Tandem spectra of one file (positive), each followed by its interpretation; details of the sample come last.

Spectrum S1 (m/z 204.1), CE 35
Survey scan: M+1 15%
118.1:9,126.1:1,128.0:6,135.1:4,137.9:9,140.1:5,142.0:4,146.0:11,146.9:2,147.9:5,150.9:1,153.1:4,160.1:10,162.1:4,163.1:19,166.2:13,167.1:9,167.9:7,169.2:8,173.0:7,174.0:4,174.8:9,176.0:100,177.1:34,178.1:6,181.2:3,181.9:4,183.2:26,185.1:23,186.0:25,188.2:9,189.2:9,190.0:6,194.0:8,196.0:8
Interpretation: Tentative composition C8H14NOS2+. Another ion of the same compound would help confirm this. tR 32.2 min.

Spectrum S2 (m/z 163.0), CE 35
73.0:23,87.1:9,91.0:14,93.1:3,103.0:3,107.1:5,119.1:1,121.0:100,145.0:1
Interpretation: Likely inorganic or metal-containing ion. A better scan would help confirm this. tR 30.7 min.

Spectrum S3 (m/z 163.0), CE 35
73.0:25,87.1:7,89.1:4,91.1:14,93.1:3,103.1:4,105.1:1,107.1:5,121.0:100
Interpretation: Likely inorganic or metal-containing ion. A better scan would help confirm this. tR 30.5 min.

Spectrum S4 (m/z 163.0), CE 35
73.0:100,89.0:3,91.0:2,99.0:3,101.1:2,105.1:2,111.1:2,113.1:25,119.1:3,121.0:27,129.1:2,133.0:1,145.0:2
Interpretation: Tentative composition C6H11OS2+. A better scan would help confirm this. tR 32.2 min.

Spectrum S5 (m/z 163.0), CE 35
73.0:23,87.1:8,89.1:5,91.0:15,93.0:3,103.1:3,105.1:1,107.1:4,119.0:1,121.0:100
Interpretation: Likely inorganic or metal-containing ion. A better scan would help confirm this. tR 30.6 min.

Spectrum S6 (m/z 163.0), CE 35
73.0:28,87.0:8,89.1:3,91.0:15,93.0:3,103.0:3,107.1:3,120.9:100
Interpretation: Likely inorganic or metal-containing ion. A better scan would help confirm this. The spectrum may be mixed. tR 30.3 min.

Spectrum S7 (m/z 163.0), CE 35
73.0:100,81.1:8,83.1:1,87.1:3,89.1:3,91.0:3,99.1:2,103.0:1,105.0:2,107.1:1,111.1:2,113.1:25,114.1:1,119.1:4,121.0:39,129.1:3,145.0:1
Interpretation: Tentative composition C6H11OS2+. A better scan would help confirm this. tR 32.2 min.

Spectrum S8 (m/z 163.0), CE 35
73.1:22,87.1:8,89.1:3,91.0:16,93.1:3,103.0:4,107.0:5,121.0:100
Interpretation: Likely inorganic or metal-containing ion. A better scan would help confirm this. tR 30.6 min.

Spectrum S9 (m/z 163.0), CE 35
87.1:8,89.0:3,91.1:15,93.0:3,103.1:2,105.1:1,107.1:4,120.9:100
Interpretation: Likely inorganic or metal-containing ion. A better scan would help confirm this. tR 30.5 min.

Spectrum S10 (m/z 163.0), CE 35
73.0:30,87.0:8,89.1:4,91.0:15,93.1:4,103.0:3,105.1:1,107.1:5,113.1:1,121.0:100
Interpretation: Likely inorganic or metal-containing ion. A better scan would help confirm this. tR 30.3 min.

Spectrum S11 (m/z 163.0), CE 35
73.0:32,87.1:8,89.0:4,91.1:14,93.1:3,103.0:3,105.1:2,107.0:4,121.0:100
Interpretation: Likely inorganic or metal-containing ion. A better scan would help confirm this. tR 30.4 min.

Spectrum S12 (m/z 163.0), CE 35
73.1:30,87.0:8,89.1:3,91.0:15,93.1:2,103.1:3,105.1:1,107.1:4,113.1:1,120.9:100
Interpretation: Likely inorganic or metal-containing ion. tR 30.4 min.

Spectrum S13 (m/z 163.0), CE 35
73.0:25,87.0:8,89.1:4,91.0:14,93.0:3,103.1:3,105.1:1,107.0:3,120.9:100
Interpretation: Likely inorganic or metal-containing ion. A better scan would help confirm this. tR 30.2 min.

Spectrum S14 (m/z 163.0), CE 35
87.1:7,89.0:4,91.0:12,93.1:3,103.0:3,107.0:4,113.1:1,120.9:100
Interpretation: Likely inorganic or metal-containing ion. A better scan would help confirm this. tR 30.4 min.

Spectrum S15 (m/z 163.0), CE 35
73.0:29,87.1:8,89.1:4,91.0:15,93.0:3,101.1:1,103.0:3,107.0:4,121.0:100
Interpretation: Likely inorganic or metal-containing ion. A better scan would help confirm this. tR 30.3 min.

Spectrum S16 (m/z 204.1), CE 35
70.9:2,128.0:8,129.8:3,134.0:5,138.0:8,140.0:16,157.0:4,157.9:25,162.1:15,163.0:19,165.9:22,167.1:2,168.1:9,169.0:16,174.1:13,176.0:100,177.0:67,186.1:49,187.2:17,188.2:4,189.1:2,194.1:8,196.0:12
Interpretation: Tentative composition C8H14NOS2+. Another ion of the same compound would help confirm this. tR 32.3 min.

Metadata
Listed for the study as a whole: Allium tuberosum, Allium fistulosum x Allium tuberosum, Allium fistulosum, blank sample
MS platform: LTQ-FT (Thermo Fisher Scientific)
Run details: organism: Allium fistulosum x Allium tuberosum; cultivar: Nakamidori; tissue: leaf
Title: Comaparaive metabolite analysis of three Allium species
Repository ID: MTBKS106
